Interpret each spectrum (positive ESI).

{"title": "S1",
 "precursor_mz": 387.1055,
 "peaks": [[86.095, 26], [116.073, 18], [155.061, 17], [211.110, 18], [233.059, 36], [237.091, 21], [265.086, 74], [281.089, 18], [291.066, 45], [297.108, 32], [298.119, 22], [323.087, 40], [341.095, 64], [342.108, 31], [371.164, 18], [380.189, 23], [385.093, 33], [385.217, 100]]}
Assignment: Mass differences fit CH2O2 + H2O to 323.087. Small ions: 86.095 C5H12N+. Possible markers: 86.095 (leucine or isoleucine immonium). RT 3.0 min.

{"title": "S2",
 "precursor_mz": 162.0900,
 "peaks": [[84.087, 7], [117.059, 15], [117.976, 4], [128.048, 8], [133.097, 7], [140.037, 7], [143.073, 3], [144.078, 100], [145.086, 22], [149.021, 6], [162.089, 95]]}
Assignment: Mass differences fit H2O to 144.078. Small ions: 145.086 C7H13O3+. RT 3.2 min.

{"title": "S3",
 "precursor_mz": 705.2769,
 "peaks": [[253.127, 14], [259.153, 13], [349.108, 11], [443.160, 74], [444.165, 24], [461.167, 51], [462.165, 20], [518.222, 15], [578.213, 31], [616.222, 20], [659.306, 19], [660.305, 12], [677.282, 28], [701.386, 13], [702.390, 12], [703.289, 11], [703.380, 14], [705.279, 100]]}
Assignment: Mass differences fit CO to 677.282. RT 3.3 min.

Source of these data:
Organism or sample type: Mus musculus
Mass spectrometer: maXis
Preparation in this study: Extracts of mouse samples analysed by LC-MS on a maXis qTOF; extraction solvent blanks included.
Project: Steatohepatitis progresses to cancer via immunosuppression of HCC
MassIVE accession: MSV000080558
